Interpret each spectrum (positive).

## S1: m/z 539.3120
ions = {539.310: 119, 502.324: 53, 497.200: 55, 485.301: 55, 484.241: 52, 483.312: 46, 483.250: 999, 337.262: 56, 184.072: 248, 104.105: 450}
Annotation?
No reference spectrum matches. Tentative formulas, best first: C28H47N2O6S+ (score 0.12, explains 74%). Neutral losses: C4H8 to 483.250. Low-mass fragments fit 104.105 C5H14NO+. Possible markers: 104.105 (choline). tR 391 s.

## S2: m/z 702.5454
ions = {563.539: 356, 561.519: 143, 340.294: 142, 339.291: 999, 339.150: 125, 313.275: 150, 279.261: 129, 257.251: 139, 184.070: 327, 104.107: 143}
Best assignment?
Composition C39H77NO7P+; not identified further. Class: Glycerophospholipids. This scan alone may not settle the call. Estimated probability 0.92. tR 392 s.
Assigned peaks: m/z 313.275 C22H35N+•; m/z 339.291 C24H37N+•; m/z 561.519 C37H69O3+ (C2H8NO4P lost); m/z 563.539 C37H71O3+ (C2H6NO4P lost)

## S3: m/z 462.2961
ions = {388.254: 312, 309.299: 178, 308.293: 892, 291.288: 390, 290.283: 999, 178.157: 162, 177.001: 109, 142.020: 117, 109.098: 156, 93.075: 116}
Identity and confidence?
Probably LPE O-18:3, C23H44NO6P, as [M+H]+. Estimated probability 0.80. tR 399 s.
Assigned peaks: m/z 178.157 C12H20N+; m/z 290.283 C20H36N+ (C3H9O6P lost); m/z 308.293 C20H38NO+ (C3H7O5P lost)

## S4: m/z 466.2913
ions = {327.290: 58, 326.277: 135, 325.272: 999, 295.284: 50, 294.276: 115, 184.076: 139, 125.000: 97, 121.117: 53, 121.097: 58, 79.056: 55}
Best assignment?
Composition C22H45NO7P+; not identified further. Class: Glycerophospholipids. This scan alone may not settle the call. Estimated probability 0.97. tR 395 s.
Assigned peaks: m/z 294.276 C19H36NO+ (C3H9O6P lost); m/z 325.272 C20H37O3+ (C2H8NO4P lost)

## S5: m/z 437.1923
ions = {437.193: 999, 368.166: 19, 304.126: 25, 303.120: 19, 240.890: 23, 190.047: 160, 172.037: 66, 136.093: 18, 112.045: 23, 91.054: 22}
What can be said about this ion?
Tentative composition C24H30NaO6+. This scan alone may not settle the call. tR 361 s.

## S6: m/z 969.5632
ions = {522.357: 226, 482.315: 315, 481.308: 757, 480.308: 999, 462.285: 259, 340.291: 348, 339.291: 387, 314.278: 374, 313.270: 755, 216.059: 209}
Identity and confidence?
A weak lead: LPG 16:0, C22H45O9P, [2M+H]+. This ion alone may not settle the call. Estimated probability 0.59. tR 409 s.
Assigned peaks: m/z 313.270 C19H37O3+

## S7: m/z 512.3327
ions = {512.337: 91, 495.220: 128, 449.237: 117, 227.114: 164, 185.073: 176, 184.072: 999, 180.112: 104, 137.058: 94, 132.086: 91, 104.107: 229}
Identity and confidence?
Ion C24H51NO8P+, likely [M+H]+ of C24H50NO8P; structure open. Class: Glycerophospholipids. Estimated probability 0.80. tR 374 s.
Assigned peaks: m/z 104.107 C5H14NO+; m/z 137.058 C8H9O2+; m/z 180.112 C11H16O2+•; m/z 184.072 C5H15NO4P+; m/z 227.114 C11H17NO4+•

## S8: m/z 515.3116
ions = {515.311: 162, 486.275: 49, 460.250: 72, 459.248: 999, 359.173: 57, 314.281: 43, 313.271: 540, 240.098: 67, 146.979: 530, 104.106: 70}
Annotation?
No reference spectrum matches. Tentative formulas, best first: C26H47N2O6S+ (score 0.08, explains 68%). Neutral losses: C4H8 to 459.248. Low-mass fragments fit 104.106 C5H14NO+. tR 397 s.

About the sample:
Species: Homo sapiens
MS platform: maXis
Preparation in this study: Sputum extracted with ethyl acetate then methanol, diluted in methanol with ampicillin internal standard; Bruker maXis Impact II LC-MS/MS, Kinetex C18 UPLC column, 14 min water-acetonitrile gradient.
Extract: ethyl acetate and methanol
Clinical group: cystic fibrosis
Material: sputum
Method: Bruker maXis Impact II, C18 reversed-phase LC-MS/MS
Dataset: Longitudinal CF Sputum Samples
